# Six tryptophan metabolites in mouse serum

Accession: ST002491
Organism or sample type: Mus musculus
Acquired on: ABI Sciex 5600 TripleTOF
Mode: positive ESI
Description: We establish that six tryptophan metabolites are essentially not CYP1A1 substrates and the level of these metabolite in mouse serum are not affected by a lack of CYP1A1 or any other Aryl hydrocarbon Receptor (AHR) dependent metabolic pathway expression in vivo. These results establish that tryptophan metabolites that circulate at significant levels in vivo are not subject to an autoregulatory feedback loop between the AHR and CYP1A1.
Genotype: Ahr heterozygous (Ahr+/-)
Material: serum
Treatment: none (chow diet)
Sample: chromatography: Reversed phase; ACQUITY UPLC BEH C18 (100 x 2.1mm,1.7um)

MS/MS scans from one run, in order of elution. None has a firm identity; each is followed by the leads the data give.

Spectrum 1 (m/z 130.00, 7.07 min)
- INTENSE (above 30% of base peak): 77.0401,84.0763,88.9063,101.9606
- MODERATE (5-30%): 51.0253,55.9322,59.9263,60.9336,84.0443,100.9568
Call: Likely inorganic or metal-containing ion. This scan alone may not settle the call.

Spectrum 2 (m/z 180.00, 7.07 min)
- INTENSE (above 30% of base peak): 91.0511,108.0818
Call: Likely inorganic or metal-containing ion. This scan alone may not settle the call.

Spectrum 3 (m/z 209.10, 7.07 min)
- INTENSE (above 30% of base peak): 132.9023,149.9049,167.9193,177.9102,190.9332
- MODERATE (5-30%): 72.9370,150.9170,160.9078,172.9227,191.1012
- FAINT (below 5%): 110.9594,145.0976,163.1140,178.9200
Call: Likely inorganic or metal-containing ion.

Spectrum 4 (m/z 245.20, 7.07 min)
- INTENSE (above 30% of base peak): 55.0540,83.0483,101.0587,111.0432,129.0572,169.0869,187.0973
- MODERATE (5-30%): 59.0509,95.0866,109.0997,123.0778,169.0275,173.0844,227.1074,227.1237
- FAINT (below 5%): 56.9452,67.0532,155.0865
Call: Likely inorganic or metal-containing ion. This scan alone may not settle the call.

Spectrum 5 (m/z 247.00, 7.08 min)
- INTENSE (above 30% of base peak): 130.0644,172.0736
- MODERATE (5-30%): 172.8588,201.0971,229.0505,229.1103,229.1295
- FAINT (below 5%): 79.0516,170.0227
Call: Likely inorganic or metal-containing ion. This scan alone may not settle the call.

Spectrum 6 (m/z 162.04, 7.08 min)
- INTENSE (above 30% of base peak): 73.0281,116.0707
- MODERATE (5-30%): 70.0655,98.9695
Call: By mass alone: 73.0281 C3H5O2+.

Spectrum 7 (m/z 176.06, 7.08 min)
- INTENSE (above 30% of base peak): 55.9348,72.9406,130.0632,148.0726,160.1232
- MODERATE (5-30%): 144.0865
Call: Likely inorganic or metal-containing ion. This scan alone may not settle the call.

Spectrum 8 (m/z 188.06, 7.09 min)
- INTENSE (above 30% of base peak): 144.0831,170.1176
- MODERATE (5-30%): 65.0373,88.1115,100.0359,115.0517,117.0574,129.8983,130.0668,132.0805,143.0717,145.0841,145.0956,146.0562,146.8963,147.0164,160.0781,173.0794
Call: Likely inorganic or metal-containing ion. This scan alone may not settle the call.

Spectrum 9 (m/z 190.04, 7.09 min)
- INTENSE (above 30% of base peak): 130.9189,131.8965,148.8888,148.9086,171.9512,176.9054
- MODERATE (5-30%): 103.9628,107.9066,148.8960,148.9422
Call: Likely inorganic or metal-containing ion. This scan alone may not settle the call.

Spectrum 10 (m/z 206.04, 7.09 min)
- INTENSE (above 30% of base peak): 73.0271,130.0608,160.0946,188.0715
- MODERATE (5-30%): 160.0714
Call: Likely inorganic or metal-containing ion. This scan alone may not settle the call.

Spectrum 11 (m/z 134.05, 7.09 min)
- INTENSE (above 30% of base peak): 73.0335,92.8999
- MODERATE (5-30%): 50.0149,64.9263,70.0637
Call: Likely inorganic or metal-containing ion. This scan alone may not settle the call.

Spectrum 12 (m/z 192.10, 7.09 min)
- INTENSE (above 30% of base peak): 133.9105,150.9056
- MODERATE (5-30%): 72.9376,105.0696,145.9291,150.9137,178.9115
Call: Likely inorganic or metal-containing ion. This scan alone may not settle the call.

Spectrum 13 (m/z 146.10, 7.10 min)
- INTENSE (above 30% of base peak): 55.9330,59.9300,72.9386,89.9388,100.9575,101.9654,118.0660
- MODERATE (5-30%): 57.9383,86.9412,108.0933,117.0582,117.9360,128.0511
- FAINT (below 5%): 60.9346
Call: Likely inorganic or metal-containing ion.

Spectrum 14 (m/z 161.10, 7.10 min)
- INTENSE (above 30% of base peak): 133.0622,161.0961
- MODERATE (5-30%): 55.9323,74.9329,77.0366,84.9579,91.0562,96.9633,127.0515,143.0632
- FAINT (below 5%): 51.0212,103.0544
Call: Likely inorganic or metal-containing ion. This scan alone may not settle the call.

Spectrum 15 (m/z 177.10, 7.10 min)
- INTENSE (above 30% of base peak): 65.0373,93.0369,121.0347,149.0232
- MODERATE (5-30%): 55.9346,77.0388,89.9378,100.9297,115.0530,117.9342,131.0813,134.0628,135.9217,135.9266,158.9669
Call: By mass alone: 131.0813 C5H11N2O2+.

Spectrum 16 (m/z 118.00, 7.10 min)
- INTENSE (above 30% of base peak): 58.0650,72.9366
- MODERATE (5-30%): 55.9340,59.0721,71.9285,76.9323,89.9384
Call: Likely inorganic or metal-containing ion.

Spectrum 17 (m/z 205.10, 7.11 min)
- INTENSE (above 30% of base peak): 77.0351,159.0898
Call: Likely inorganic or metal-containing ion. This scan alone may not settle the call.

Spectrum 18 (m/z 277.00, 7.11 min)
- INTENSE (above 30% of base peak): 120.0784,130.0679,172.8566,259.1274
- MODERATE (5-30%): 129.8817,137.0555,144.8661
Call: Likely inorganic or metal-containing ion. This scan alone may not settle the call.

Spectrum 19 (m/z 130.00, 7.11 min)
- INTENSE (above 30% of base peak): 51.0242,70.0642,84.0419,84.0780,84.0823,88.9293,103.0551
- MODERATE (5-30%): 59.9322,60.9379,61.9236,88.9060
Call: Likely inorganic or metal-containing ion. This scan alone may not settle the call.

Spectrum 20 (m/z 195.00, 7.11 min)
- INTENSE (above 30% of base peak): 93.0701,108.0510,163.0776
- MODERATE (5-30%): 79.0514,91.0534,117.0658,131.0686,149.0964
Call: Not annotated.

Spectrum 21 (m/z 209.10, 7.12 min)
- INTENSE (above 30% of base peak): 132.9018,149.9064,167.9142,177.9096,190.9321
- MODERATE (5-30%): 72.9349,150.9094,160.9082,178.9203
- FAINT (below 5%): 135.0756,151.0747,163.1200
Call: Likely inorganic or metal-containing ion. The spectrum may be mixed.

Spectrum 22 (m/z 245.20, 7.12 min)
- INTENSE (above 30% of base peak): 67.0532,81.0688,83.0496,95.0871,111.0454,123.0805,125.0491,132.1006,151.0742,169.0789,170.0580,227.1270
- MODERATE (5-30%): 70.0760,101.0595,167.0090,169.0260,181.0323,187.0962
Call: Likely inorganic or metal-containing ion. This scan alone may not settle the call.

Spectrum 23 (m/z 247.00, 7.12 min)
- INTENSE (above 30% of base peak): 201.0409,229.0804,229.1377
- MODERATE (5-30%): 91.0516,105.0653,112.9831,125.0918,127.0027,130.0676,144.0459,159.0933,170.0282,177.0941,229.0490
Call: Likely inorganic or metal-containing ion. This scan alone may not settle the call.

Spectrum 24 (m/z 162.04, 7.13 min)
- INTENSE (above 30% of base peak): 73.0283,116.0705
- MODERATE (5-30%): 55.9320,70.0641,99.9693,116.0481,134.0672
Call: By mass alone: 73.0283 C3H5O2+.

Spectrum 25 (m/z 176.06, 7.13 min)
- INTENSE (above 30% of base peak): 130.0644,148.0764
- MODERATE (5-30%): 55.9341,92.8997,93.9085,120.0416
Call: Likely inorganic or metal-containing ion. This scan alone may not settle the call.
